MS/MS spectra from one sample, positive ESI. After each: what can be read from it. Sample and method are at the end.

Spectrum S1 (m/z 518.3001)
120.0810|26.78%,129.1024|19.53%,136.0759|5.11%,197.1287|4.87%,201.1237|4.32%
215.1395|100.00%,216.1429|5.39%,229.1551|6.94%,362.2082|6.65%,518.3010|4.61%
Formula candidates: C31H40N3O4+ (score 0.10, explains 96%). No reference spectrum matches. tR 193 s.

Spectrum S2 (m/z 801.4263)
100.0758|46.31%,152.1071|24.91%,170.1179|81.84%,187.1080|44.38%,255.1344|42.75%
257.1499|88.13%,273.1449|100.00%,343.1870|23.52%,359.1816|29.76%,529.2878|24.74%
Fragments with one fitting formula: 170.1179 C9H16NO2+, 152.1071 C9H14NO+, 100.0758 C5H10NO+. No confident formula. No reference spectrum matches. tR 194 s.

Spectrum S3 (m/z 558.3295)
120.0809|4.13%,136.0759|3.55%,195.1131|4.85% = C10H15N2O2+,263.1394|39.26% = C14H19N2O3+,264.1430|3.26%
360.1923|100.00% = C19H26N3O4+ loss of C10H18N2O2,361.1956|14.31%
[M+H]+ of C29H43N5O6; probably CC(C)C(N)C(=O)NC(C(=O)N1CCCC1C(=O)N1CCCC1C(=O)NC(Cc1ccccc1)C(=O)O)C(C)C or a near isomer. tR 194 s.
Structure candidates for C29H43N5O6 [M+H]+, most likely first: CC(C)C(N)C(=O)NC(C(=O)N1CCCC1C(=O)N1CCCC1C(=O)NC(Cc1ccccc1)C(=O)O)C(C)C (0.78); something else (0.22)

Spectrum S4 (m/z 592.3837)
120.0809|6.96%,166.0613|4.97% = C7H8N3O2+,229.1550|17.05% = C11H21N2O3+,234.1241|8.84% = C12H16N3O2+,251.1506|83.94% = C12H19N4O2+
252.1540|4.39%,342.2392|11.89%,346.2240|8.38%,364.2348|100.00% = C18H30N5O3+,365.2382|12.18%
[M+H]+ of C29H49N7O6; a weak lead is CCC(C)C(NC(=O)C1CCCN1C(=O)C(Cc1cnc[nH]1)NC(=O)C(CC(C)C)NC(=O)C(N)CC(C)C)C(=O)O or something close to it. tR 197 s.

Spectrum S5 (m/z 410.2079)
120.0810|27.86%,166.0866|4.28% = C9H12NO2+,175.0869|3.24%,177.1024|3.41%,188.0708|7.75% = C11H10NO2+
217.1340|100.00% = C13H17N2O+ loss of C10H11NO3,218.1374|8.23%,245.1289|31.67% = C14H17N2O2+ loss of C9H11NO2,313.1551|25.02% = C18H21N2O3+ loss of C5H7NO,410.2071|4.68% = precursor
[M+H]+ of C23H27N3O4; a weak lead is Pro-Phe-Phe, O=C(O)C(Cc1ccccc1)NC(=O)C(Cc1ccccc1)NC(=O)C1CCCN1 or something close to it. Likely class: Carboxylic acids and derivatives. tR 198 s.
Structure candidates for C23H27N3O4 [M+H]+, most likely first: Pro-Phe-Phe, O=C(O)C(Cc1ccccc1)NC(=O)C(Cc1ccccc1)NC(=O)C1CCCN1 (0.37); something else (0.63)

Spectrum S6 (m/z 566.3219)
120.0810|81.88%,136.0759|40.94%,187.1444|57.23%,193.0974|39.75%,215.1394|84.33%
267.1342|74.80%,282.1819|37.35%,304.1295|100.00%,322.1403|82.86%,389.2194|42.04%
Formula candidates: C32H44N3O6+ (score 0.19, explains 96%). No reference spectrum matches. tR 199 s.

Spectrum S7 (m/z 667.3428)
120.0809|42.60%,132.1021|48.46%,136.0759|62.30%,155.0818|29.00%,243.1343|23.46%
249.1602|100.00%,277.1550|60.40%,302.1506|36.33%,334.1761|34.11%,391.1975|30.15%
Fragments with one fitting formula: 155.0818 C7H11N2O2+, 132.1021 C6H14NO2+. No confident formula. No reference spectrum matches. tR 200 s.

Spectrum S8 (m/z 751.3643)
120.0810|33.40%,166.0866|52.00% = C9H12NO2+,169.1338|32.47% = C9H17N2O+,197.1287|33.06% = C10H17N2O2+,233.1288|33.06% = C13H17N2O2+
261.1240|36.11% = C14H17N2O3+,263.1394|87.74% = C14H19N2O3+,326.1714|75.68% = C15H24N3O5+,489.2354|100.00% = C24H33N4O7+,507.1728|32.79% = C22H27N4O10+
[M+H]+ of C38H50N6O10; a weak lead is CC(C)C(NC(=O)C1CCCN1C(=O)C(N)Cc1ccc(O)cc1)C(=O)NC(CCC(=O)O)C(=O)N1CCCC1C(=O)NC(Cc1ccccc1)C(=O)O or something close to it. Likely class: Carboxylic acids and derivatives. A better scan would help confirm this. tR 200 s.
Structure candidates for C38H50N6O10 [M+H]+, most likely first: CC(C)C(NC(=O)C1CCCN1C(=O)C(N)Cc1ccc(O)cc1)C(=O)NC(CCC(=O)O)C(=O)N1CCCC1C(=O)NC(Cc1ccccc1)C(=O)O (0.68); something else (0.32)

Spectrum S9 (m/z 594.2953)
120.0810|52.64%,129.1026|15.99%,136.0760|11.40%,173.1287|13.53% = C8H17N2O2+,201.1237|23.72% = C9H17N2O3+
217.1340|90.72% = C13H17N2O+,243.1348|12.27% = C11H19N2O4+,245.1289|100.00% = C14H17N2O2+,297.1273|41.06%,394.1802|66.36% = C19H28N3O4S+
Ion formula probably C28H44N5O7S+. tR 201 s.
Structure candidates for C28H43N5O7S [M+H]+, most likely first: CCC(C)C(NC(=O)C(N)CCSC)C(=O)NC(CO)C(=O)NC(Cc1ccccc1)C(=O)N1CCCC1C(=O)O (in silico) (0.09); CCC(C)C(NC(=O)C(Cc1ccccc1)NC(=O)C1CCCN1C(=O)C(CCSC)NC(=O)C(N)CO)C(=O)O (in silico) (0.03); something else (0.88)

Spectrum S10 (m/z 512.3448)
120.0810|31.23%,155.0818|43.99% = C7H11N2O2+,183.1495|62.74% = C10H19N2O+,211.1444|100.00% = C11H19N2O2+,240.1710|23.02% = C12H22N3O2+
245.1863|18.46% = C12H25N2O3+,268.1660|52.20% = C13H22N3O3+,324.2288|24.57% = C17H30N3O3+ loss of C8H16N2O3,342.2395|47.58% = C17H32N3O4+ loss of C8H14N2O2,353.2552|27.00% = C18H33N4O3+ loss of C7H13NO3
Ion formula probably C25H46N5O6+. tR 201 s.

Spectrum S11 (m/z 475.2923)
169.1338|45.12% = C9H17N2O+,183.1495|92.97% = C10H19N2O+,185.1651|30.32% = C10H21N2O+,197.1287|70.21% = C10H17N2O2+,211.1444|100.00% = C11H19N2O2+
213.1601|27.37% = C11H21N2O2+,229.1552|18.90% = C11H21N2O3+,263.1425|23.05%,279.1708|20.54% = C15H23N2O3+ loss of C10H16N2O2,310.2130|25.90% = C16H28N3O3+ loss of C9H11NO2
Ion formula probably C25H39N4O5+. tR 202 s.

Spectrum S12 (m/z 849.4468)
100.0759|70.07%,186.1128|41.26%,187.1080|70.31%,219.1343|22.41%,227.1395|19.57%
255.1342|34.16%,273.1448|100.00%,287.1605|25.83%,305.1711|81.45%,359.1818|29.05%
Ion formula probably C36H74KO19+. This ion alone may not settle the call. Much of the strong signal is not assigned to this ion. tR 202 s.

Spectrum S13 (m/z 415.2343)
120.0810|41.48%,125.0711|64.89% = C6H9N2O+,143.1181|53.03% = C7H15N2O+,159.0919|26.76% = C10H11N2+,171.1130|73.10% = C8H15N2O2+
245.1864|78.56% = C12H25N2O3+ loss of C10H6N2O,256.1449|100.00% = C15H18N3O+ loss of C7H13NO3,284.1398|99.32% = C16H18N3O2+ loss of C6H13NO2,301.1551|62.94% = C17H21N2O3+ loss of C5H10N2O,318.1818|41.85% = C17H24N3O3+ loss of C5H7NO
[M+H]+ of C22H30N4O4; a weak lead is CCC(C)C(NC(=O)C(Cc1c[nH]c2ccccc12)NC(=O)C1CCCN1)C(=O)O or something close to it. tR 202 s.

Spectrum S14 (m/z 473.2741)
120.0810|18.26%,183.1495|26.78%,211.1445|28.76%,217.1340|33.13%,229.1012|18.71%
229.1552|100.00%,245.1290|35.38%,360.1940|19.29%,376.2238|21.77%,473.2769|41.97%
No confident formula. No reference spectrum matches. tR 203 s.

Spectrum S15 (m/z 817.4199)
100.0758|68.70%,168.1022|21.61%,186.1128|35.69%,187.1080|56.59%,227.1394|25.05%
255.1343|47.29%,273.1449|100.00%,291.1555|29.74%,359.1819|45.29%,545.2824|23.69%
Fragments with one fitting formula: 100.0758 C5H10NO+. No confident formula. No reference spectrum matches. tR 203 s.

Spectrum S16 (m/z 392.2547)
103.0391|5.82% = C4H7O3+,120.0809|23.85%,166.0865|8.03% = C9H12NO2+,199.1807|100.00% = C11H23N2O+ loss of C10H11NO3,200.1842|6.52%
227.1757|24.05% = C12H23N2O2+ loss of C9H11NO2,233.1652|25.42% = C14H21N2O+ loss of C7H13NO3,261.1601|5.02% = C15H21N2O2+ loss of C6H13NO2,279.1707|24.85% = C15H23N2O3+ loss of C6H11NO
[M+H]+ of C21H33N3O4; a weak lead is Leu-Ile-Phe, CCC(C)C(NC(=O)C(N)CC(C)C)C(=O)NC(Cc1ccccc1)C(=O)O or something close to it. Likely class: Polypeptides. tR 203 s.

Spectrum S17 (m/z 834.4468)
100.0758|54.74% = C5H10NO+,152.0709|26.76% = C8H10NO2+,186.1129|25.05% = C9H16NO3+,187.1081|47.71% = C8H15N2O3+,227.1394|20.15% = C11H19N2O3+
255.1344|45.26% = C12H19N2O4+,273.1450|100.00% = C12H21N2O5+,291.1556|34.84%,359.1819|45.87%,545.2824|44.26%
Ion formula probably C36H64N7O15+. This ion alone may not settle the call. tR 204 s.

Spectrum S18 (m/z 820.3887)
173.1288|3.57%,201.1237|11.53% = C9H17N2O3+,217.1339|3.30%,245.1138|26.25% = C10H17N2O5+,245.1285|4.24% = C14H17N2O2+
251.1220|3.87%,287.1430|3.66%,332.1642|8.34%,342.1666|100.00%,343.1700|8.51%
Ion formula probably C38H58N7O11S+. tR 204 s.

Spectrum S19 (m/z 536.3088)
120.0810|58.01%,136.0760|15.33%,166.0866|37.79% = C9H12NO2+,171.1131|27.71% = C8H15N2O2+,173.1288|60.89% = C8H17N2O2+
201.1237|100.00% = C9H17N2O3+,215.1396|13.22% = C10H19N2O3+,223.1081|24.46% = C11H15N2O3+,336.1923|17.31% = C17H26N3O4+,529.3458|13.39%
Ion formula probably C26H42N5O7+. tR 205 s.

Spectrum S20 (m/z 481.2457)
112.0759|40.75% = C6H10NO+,120.0810|37.35%,141.1025|14.37% = C7H13N2O+,169.0975|33.74% = C8H13N2O2+,217.1340|20.91% = C13H17N2O+
225.1602|45.61% = C12H21N2O2+,229.1552|100.00% = C11H21N2O3+,245.1290|17.93% = C14H17N2O2+,253.1550|17.48% = C13H21N2O3+,313.1552|14.76% = C18H21N2O3+ loss of C8H12N2O2
Likely formula C26H32N4O5 ([M+H]+, ion C26H33N4O5+). A better scan would help confirm this. tR 206 s.
Structure candidates for C26H32N4O5 [M+H]+, most likely first: CC(NC(=O)C1CCCN1)C(=O)NC(Cc1ccccc1)C(=O)NC(Cc1ccccc1)C(=O)O (in silico) (0.16); something else (0.84)

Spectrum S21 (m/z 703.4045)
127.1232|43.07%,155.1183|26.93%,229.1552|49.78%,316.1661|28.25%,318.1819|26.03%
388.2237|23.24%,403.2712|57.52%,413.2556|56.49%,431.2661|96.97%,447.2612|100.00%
Fragments with one fitting formula: 155.1183 C8H15N2O+, 127.1232 C7H15N2+. No confident formula. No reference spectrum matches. tR 207 s.

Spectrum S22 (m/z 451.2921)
120.0810|3.70%,167.1546|100.00% = C10H19N2+,168.1579|5.19%,188.0709|13.68% = C11H10NO2+,195.1495|73.05% = C11H19N2O+
196.1530|4.10%,205.0975|4.54% = C11H13N2O2+,223.1445|79.54% = C12H19N2O2+,224.1481|5.79%,241.1551|29.57% = C12H21N2O3+
Ion formula probably C23H39N4O5+. tR 208 s.

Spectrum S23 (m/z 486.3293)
120.0810|54.88%,136.0760|34.57%,157.1339|49.24% = C8H17N2O+,171.1131|56.88% = C8H15N2O2+,185.1287|98.97% = C9H17N2O2+
201.1388|100.00% = C13H17N2+,229.1340|44.34% = C14H17N2O+,242.1500|54.10% = C11H20N3O3+,257.1289|58.45% = C15H17N2O2+,284.1973|58.64% = C14H26N3O3+
Ion formula probably C23H44N5O6+. tR 209 s.

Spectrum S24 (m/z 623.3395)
120.0810|54.00%,191.1181|29.05% = C11H15N2O+,197.1289|11.24% = C10H17N2O2+,203.1396|13.33% = C9H19N2O3+,219.1132|59.91% = C12H15N2O2+
247.1443|15.78% = C14H19N2O2+,256.1296|100.00% = C11H18N3O4+,274.1401|41.97% = C11H20N3O5+,350.2079|11.80% = C18H28N3O4+,421.2082|10.50% = C20H29N4O6+
Ion formula probably C29H47N6O9+. tR 210 s.

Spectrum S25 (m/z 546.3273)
120.0810|25.27%,169.0974|100.00% = C8H13N2O2+,183.1495|35.40% = C10H19N2O+,185.1287|38.99% = C9H17N2O2+,211.1444|49.19% = C11H19N2O2+
217.1338|23.55% = C13H17N2O+,245.1288|51.71% = C14H17N2O2+,268.1659|67.77% = C13H22N3O3+,298.2131|31.52% = C15H28N3O3+,358.2131|31.69% = C20H28N3O3+ loss of C8H16N2O3
Ion formula probably C28H44N5O6+. This spectrum alone may not be enough to confirm it. tR 210 s.

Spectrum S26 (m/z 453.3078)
120.0810|10.28%,167.1545|30.52% = C10H19N2+,195.1494|30.47% = C11H19N2O+,223.1445|100.00% = C12H19N2O2+,224.1481|8.74%
259.1558|21.24%,260.1591|10.46%,305.1612|11.94%,306.1649|7.70%,322.2130|18.70% = C17H28N3O3+ loss of C6H13NO2
Ion formula probably C23H41N4O5+. tR 211 s.

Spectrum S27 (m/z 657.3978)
195.1130|3.15%,197.1286|4.79% = C10H17N2O2+,199.1442|8.20% = C10H19N2O2+,263.1393|29.25% = C14H19N2O3+,360.1922|100.00% = C19H26N3O4+
361.1953|11.83%
[M+H]+ of C34H52N6O7; probably CC(C)C(N)C(=O)NC(C(=O)NC(C(=O)N1CCCC1C(=O)N1CCCC1C(=O)NC(Cc1ccccc1)C(=O)O)C(C)C)C(C)C or a near isomer. tR 212 s.
Structure candidates for C34H52N6O7 [M+H]+, most likely first: CC(C)C(N)C(=O)NC(C(=O)NC(C(=O)N1CCCC1C(=O)N1CCCC1C(=O)NC(Cc1ccccc1)C(=O)O)C(C)C)C(C)C (0.72); something else (0.28)

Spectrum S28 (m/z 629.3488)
120.0810|17.63%,136.0759|38.62%,197.1286|17.64% = C10H17N2O2+,228.1347|52.88% = C10H18N3O3+,298.1407|21.80% = C13H20N3O5+
323.1717|41.58% = C15H23N4O4+,327.2033|40.04% = C15H27N4O4+,357.1773|17.54% = C15H25N4O6+,367.1618|100.00% = C16H23N4O6+,385.1725|30.20% = C16H25N4O7+
Ion formula probably C28H49N6O10+. tR 214 s.

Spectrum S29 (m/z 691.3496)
116.0708|8.03% = C5H10NO2+,120.0811|3.58%,173.1288|5.55% = C8H17N2O2+,201.1236|18.07% = C9H17N2O3+,213.1237|100.00% = C10H17N2O3+
214.1273|6.32%,245.1290|5.00% = C14H17N2O2+,251.1219|4.27% = C13H19N2OS+,287.1429|6.04%,332.1644|14.53%
Ion formula probably C33H51N6O8S+. tR 214 s.

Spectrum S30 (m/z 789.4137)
120.0809|80.76%,141.1024|58.06% = C7H13N2O+,169.0974|67.09% = C8H13N2O2+,286.1400|69.58% = C12H20N3O5+,360.1559|48.63%
431.1928|77.39%,488.2150|48.00%,573.3038|100.00%,601.2977|58.20% = C29H41N6O8+ loss of C8H16N2O3,789.4136|51.86% = precursor
Ion formula probably C37H57N8O11+. tR 216 s.

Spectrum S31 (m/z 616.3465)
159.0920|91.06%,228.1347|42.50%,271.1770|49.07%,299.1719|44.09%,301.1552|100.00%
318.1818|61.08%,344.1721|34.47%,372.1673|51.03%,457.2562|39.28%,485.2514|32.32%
Fragments with one fitting formula: 159.0920 C10H11N2+. Commonly read as 159.0920 (tryptophan immonium), though other structures fit. No confident formula. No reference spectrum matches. tR 216 s.

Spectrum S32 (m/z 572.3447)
120.0810|13.21%,169.1339|46.07% = C9H17N2O+,197.1288|37.11% = C10H17N2O2+,217.1340|15.56% = C13H17N2O+,245.1290|18.31% = C14H17N2O2+
279.1707|8.30% = C15H23N2O3+,376.2238|20.29% = C20H30N3O4+ loss of C10H16N2O2,473.2768|100.00% = C25H37N4O5+ loss of C5H9NO,474.2800|16.27%,572.3455|13.49% = precursor
[M+H]+ of C30H45N5O6; a weak lead is CC(C)CC(NC(=O)C(Cc1ccccc1)NC(=O)C1CCCN1C(=O)C1CCCN1C(=O)C(N)C(C)C)C(=O)O or something close to it. tR 217 s.
Structure candidates for C30H45N5O6 [M+H]+, most likely first: CC(C)CC(NC(=O)C(Cc1ccccc1)NC(=O)C1CCCN1C(=O)C1CCCN1C(=O)C(N)C(C)C)C(=O)O (0.54); CCC(C)C(NC(=O)C(Cc1ccccc1)NC(=O)C1CCCN1C(=O)C1CCCN1C(=O)C(N)C(C)C)C(=O)O (in silico) (0.05); something else (0.41)

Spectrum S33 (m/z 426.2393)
120.0810|74.46%,121.0843|3.37%,136.0759|3.08%,166.0865|7.21% = C9H12NO2+,173.1288|9.05% = C8H17N2O2+
233.1653|100.00% = C14H21N2O+ loss of C10H11NO3,234.1688|5.47%,261.1603|17.46% = C15H21N2O2+ loss of C9H11NO2,313.1552|24.87% = C18H21N2O3+ loss of C6H11NO
Likely formula C24H31N3O4 ([M+H]+, ion C24H32N3O4+). tR 218 s.
Structure candidates for C24H31N3O4 [M+H]+, most likely first: Leu-Phe-Phe, CC(C)CC(N)C(=O)NC(Cc1ccccc1)C(=O)NC(Cc1ccccc1)C(=O)O (0.12); Ile-Phe-Phe, CCC(C)C(N)C(=O)NC(Cc1ccccc1)C(=O)NC(Cc1ccccc1)C(=O)O (0.07); something else (0.81)

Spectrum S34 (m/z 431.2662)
141.1024|100.00% = C7H13N2O+,159.0919|19.52% = C10H11N2+,187.0869|24.96% = C11H11N2O+,188.0709|17.64% = C11H10NO2+,199.1808|32.81% = C11H23N2O+
205.0975|13.02% = C11H13N2O2+,272.1762|50.73% = C16H22N3O+ loss of C7H13NO3,300.1712|34.20% = C17H22N3O2+ loss of C6H13NO2,301.1552|42.33% = C17H21N2O3+ loss of C6H14N2O,318.1816|27.39% = C17H24N3O3+ loss of C6H11NO
[M+H]+ of C23H34N4O4; a weak lead is CCC(C)C(NC(=O)C(N)CC(C)C)C(=O)NC(Cc1c[nH]c2ccccc12)C(=O)O or something close to it. tR 220 s.

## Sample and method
Organism: Rhodococcus sp. OK270
Mass spectrometer: Q Exactive
Run details: medium: R2A; extract: methanol-water (1:1); material: culture supernatant; method: C18 reverse phase, positive mode, Q Exactive; strain: Rhodococcus sp. OK270
Study: Populus trees 153 microbial isolates
Keywords: Populus tree, Plant-microbiome
